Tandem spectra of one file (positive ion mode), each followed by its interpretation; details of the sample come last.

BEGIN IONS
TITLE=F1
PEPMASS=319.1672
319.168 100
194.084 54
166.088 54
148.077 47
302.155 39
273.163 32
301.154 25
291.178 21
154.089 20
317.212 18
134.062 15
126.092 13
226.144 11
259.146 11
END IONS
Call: Likely formula C17H22N2O4 ([M+H]+, ion C17H23N2O4+). This scan alone may not settle the call. RT 218 s.
Candidates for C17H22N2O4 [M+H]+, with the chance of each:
CCc1c(Cc2[nH]c(C(=O)O)c(C)c2CC)[nH]c(C(=O)O)c1C: 11%
not listed: 89%
Annotated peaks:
126.092 C7H12NO+
134.062 C8H8NO+
148.077 C9H10NO+
154.089 C8H12NO2+
166.088 C9H12NO2+
194.084 C10H12NO3+
226.144 C12H20NO3+ (C5H3NO lost)
259.146 C15H19N2O2+ (C2H4O2 lost)
273.163 C16H21N2O2+ (CH2O2 lost)
301.154 C17H21N2O3+ (H2O lost)
319.168 precursor

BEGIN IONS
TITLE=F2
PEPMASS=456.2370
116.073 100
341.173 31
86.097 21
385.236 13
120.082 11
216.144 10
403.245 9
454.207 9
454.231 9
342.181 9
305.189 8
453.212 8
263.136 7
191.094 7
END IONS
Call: Fragments with one fitting formula: 116.073 C5H10NO2+, 86.097 C5H12N+. Possible markers: 86.097 (leucine or isoleucine immonium). No confident formula. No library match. RT 219 s.

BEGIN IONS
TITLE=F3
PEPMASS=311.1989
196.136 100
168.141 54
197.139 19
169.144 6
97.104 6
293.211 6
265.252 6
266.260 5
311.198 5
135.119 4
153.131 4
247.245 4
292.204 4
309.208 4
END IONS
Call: Likely formula C16H26N2O4 ([M+H]+, ion C16H27N2O4+). Class: Carboxylic acids and derivatives. RT 219 s.
Candidates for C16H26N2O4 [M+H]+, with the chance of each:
CC(C)(C)CC(=O)N1CCCC1C(=O)N1CCC(C(=O)O)C1: 13%
CCCCCC(=O)N1CCCC1C(=O)N1CCCC1C(=O)O (in silico): 6%
not listed: 81%
Annotated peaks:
135.119 C10H15+
168.141 C10H18NO+
196.136 C11H18NO2+
311.198 precursor

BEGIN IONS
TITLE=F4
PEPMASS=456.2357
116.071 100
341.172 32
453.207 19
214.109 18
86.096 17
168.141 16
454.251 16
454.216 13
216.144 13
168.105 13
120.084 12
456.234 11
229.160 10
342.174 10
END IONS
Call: Fragments with one fitting formula: 168.141 C10H18NO+, 116.071 C5H10NO2+, 86.096 C5H12N+. Possible markers: 86.096 (leucine or isoleucine immonium). No confident formula. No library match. RT 221 s.

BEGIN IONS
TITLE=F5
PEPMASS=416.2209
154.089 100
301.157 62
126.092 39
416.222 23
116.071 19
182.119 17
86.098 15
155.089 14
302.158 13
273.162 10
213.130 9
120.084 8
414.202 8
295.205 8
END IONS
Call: Likely formula C22H29N3O5 ([M+H]+, ion C22H30N3O5+). This scan alone may not settle the call. RT 222 s.
Annotated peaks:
86.098 C5H12N+
116.071 C5H10NO2+
126.092 C7H12NO+
182.119 C10H16NO2+
213.130 C15H17O+
273.162 C16H21N2O2+
301.157 C17H21N2O3+
416.222 precursor

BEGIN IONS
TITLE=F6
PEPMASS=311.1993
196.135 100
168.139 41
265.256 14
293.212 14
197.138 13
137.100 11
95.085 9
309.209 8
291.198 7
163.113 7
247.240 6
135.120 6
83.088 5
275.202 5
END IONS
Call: Likely formula C16H26N2O4 ([M+H]+, ion C16H27N2O4+). Class: Carboxylic acids and derivatives. RT 223 s.
Candidates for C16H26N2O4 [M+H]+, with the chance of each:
CC(C)(C)CC(=O)N1CCCC1C(=O)N1CCC(C(=O)O)C1: 13%
CCCCCC(=O)N1CCCC1C(=O)N1CCCC1C(=O)O (in silico): 6%
not listed: 81%
Annotated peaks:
83.088 C6H11+
95.085 C7H11+
163.113 C11H15O+
168.139 C10H18NO+
196.135 C11H18NO2+

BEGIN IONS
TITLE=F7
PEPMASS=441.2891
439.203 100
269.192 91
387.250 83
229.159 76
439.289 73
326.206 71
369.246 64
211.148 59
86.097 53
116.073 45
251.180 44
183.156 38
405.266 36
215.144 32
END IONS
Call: Precursor loses 2 H2O to 405.266. Fragments with one fitting formula: 116.073 C5H10NO2+, 86.097 C5H12N+. Possible markers: 86.097 (leucine or isoleucine immonium). No confident formula. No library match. RT 224 s.

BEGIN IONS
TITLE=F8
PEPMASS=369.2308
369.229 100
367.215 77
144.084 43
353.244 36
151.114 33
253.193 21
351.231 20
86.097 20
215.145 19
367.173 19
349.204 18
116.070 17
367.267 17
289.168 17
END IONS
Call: Fragments with one fitting formula: 151.114 C10H15O+, 116.070 C5H10NO2+, 86.097 C5H12N+. Possible markers: 86.097 (leucine or isoleucine immonium). No confident formula. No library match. RT 224 s.

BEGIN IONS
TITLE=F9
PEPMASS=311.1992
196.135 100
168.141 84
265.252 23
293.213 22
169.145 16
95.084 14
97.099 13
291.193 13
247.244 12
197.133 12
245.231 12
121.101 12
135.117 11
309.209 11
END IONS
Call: Likely formula C16H26N2O4 ([M+H]+, ion C16H27N2O4+). This scan alone may not settle the call. RT 224 s.
Annotated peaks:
121.101 C9H13+
135.117 C10H15+
168.141 C10H18NO+
196.135 C11H18NO2+
197.133 C15H17+

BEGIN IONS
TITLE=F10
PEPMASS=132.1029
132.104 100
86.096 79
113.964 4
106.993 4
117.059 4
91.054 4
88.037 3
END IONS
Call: Likely formula C6H13NO2 ([M+H]+, ion C6H14NO2+). Class: Carboxylic acids and derivatives. This scan alone may not settle the call. RT 224 s.
Candidates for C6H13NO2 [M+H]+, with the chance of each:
Isoleucine, CCC(C)C(N)C(=O)O: 30%
Leucine, CC(C)CC(N)C(=O)O: 4%
not listed: 66%
Annotated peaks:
86.096 C5H12N+ (CH2O2 lost)
132.104 precursor

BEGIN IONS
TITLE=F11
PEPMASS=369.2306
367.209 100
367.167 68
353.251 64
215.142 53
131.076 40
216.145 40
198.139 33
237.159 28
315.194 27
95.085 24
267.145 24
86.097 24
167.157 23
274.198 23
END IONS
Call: Fragments with one fitting formula: 167.157 C10H19N2+, 86.097 C5H12N+. Possible markers: 86.097 (leucine or isoleucine immonium). No confident formula. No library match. RT 225 s.

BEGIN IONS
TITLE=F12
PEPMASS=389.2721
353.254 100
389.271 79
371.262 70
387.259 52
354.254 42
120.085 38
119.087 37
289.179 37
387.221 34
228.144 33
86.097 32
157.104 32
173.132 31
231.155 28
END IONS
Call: Precursor loses H2O to 371.262, 2 H2O to 353.254. Fragments with one fitting formula: 86.097 C5H12N+. Possible markers: 86.097 (leucine or isoleucine immonium). No confident formula. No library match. RT 226 s.

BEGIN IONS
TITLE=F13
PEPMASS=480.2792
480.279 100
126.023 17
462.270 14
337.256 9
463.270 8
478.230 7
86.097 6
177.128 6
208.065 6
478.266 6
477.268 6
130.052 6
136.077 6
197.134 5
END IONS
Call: Best ion formula, uncertain: C26H42NO5S+. Class: Steroids and steroid derivatives. RT 227 s.
Annotated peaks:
86.097 C5H12N+
126.023 C2H8NO3S+
130.052 C5H8NO3+
136.077 C8H10NO+
177.128 C12H17O+
197.134 C15H17+
208.065 C7H14NO4S+
462.270 C26H40NO4S+ (H2O lost)
480.279 precursor

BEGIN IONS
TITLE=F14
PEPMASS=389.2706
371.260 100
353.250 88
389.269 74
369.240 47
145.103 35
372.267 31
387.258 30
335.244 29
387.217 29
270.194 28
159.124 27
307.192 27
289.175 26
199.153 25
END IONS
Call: Precursor loses H2O to 371.260, 2 H2O to 353.250. No confident formula. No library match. RT 227 s.

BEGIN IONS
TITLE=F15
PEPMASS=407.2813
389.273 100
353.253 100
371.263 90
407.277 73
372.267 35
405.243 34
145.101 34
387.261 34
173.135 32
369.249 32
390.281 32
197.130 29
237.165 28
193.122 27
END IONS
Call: Precursor loses H2O to 389.273, 2 H2O to 371.263. No confident formula. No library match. RT 227 s.

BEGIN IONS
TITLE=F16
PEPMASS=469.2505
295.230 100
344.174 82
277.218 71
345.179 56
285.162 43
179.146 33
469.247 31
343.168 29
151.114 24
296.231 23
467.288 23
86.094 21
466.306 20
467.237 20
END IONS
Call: Fragments with one fitting formula: 151.114 C10H15O+. No confident formula. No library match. RT 227 s.

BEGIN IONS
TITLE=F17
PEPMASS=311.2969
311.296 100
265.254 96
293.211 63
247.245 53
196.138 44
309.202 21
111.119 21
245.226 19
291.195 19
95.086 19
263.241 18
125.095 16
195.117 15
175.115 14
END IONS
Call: Likely formula C20H38O2 ([M+H]+, ion C20H39O2+). RT 228 s.
Annotated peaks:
95.086 C7H11+
111.119 C8H15+
245.226 C18H29+ (C2H10O2 lost)
247.245 C18H31+ (C2H8O2 lost)
263.241 C18H31O+ (C2H8O lost)
265.254 C18H33O+ (C2H6O lost)
311.296 precursor

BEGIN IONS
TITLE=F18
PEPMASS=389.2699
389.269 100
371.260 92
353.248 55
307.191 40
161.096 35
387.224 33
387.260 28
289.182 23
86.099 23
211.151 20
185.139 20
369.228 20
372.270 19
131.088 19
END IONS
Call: Precursor loses H2O to 371.260, 2 H2O to 353.248. Fragments with one fitting formula: 86.099 C5H12N+. Possible markers: 86.099 (leucine or isoleucine immonium). No confident formula. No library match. RT 228 s.

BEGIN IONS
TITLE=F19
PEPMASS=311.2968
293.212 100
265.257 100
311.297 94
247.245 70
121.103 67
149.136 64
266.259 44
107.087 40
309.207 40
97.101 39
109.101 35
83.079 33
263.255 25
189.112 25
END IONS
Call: Best ion formula, uncertain: C20H39O2+. RT 229 s.

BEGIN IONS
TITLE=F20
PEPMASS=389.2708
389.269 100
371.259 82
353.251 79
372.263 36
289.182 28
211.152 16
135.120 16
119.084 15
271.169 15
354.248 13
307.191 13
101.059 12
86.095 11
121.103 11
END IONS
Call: Precursor loses H2O to 371.259, 2 H2O to 353.251. Fragments with one fitting formula: 121.103 C9H13+. No confident formula. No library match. RT 230 s.

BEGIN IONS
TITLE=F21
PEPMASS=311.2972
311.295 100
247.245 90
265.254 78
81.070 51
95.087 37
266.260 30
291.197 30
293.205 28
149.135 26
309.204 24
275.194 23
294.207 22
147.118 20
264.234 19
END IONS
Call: Likely formula C20H38O2 ([M+H]+, ion C20H39O2+). RT 231 s.
Annotated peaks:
81.070 C6H9+
95.087 C7H11+
147.118 C11H15+
149.135 C11H17+
247.245 C18H31+ (C2H8O2 lost)
265.254 C18H33O+ (C2H6O lost)
311.295 precursor

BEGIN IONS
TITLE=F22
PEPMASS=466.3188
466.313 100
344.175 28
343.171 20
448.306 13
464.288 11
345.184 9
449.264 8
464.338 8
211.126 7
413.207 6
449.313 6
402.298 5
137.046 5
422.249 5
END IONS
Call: Best ion formula, uncertain: C26H44NO6+. Another ion of the same compound would help confirm this. RT 232 s.

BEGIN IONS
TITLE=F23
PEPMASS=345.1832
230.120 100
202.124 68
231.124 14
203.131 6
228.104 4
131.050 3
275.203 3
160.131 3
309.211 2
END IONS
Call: Likely formula C19H24N2O4 ([M+H]+, ion C19H25N2O4+). RT 232 s.
Candidates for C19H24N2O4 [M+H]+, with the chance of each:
CC(C)C(NC(=O)C=Cc1ccccc1)C(=O)N1CCCC1C(=O)O: 16%
O=C(O)C1CCCN1C(=O)C1CCCN1C(=O)CCc1ccccc1 (in silico): 7%
not listed: 77%
Annotated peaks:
202.124 C13H16NO+
228.104 C14H14NO2+
230.120 C14H16NO2+

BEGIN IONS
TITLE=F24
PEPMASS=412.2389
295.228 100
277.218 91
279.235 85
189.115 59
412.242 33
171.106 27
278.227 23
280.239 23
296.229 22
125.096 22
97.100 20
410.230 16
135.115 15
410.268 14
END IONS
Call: Fragments with one fitting formula: 97.100 C7H13+. No confident formula. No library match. RT 233 s.

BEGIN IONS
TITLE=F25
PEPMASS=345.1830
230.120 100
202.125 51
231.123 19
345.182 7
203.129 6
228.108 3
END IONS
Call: Likely formula C19H24N2O4 ([M+H]+, ion C19H25N2O4+). RT 233 s.
Candidates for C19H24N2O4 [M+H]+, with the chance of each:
CC(C)C(NC(=O)C=Cc1ccccc1)C(=O)N1CCCC1C(=O)O: 16%
O=C(O)C1CCCN1C(=O)C1CCCN1C(=O)CCc1ccccc1 (in silico): 7%
not listed: 77%
Annotated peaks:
202.125 C13H16NO+
230.120 C14H16NO2+
345.182 precursor

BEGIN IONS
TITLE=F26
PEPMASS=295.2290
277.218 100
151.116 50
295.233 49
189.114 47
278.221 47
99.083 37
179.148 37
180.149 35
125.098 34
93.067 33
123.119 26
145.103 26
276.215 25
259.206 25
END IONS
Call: Best ion formula, uncertain: C18H31O3+. Some main peaks are unassigned, so the spectrum may be mixed. RT 233 s.

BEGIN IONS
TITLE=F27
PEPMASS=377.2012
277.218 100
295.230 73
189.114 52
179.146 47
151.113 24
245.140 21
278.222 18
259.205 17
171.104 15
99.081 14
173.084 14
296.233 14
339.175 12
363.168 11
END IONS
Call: No confident formula. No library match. RT 233 s.

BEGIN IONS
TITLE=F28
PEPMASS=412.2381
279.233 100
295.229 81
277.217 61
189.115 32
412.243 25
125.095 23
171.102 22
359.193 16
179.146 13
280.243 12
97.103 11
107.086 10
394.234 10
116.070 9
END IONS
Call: Fragments with one fitting formula: 116.070 C5H10NO2+, 97.103 C7H13+. No confident formula. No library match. RT 234 s.

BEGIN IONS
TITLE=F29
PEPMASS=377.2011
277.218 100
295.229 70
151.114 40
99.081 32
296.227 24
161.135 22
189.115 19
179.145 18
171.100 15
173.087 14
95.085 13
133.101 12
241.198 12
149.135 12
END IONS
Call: Fragments with one fitting formula: 151.114 C10H15O+, 149.135 C11H17+. Tentative formulas, best first: C19H29N4O2S+ (score 0.23, explains 91%). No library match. RT 234 s.

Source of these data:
Organism or sample type: Mus musculus
Mass spectrometer: maXis
Health: NASH, HCC, CD8KO
Treatment: high-fat diet
Time: 11 months
Strain: C57Bl/6
Extract: ethanol-water (9:1)
Material: feces
Method: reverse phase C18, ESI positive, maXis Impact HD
Genotype: Cd8a knockout
Antibiotics: none
Title: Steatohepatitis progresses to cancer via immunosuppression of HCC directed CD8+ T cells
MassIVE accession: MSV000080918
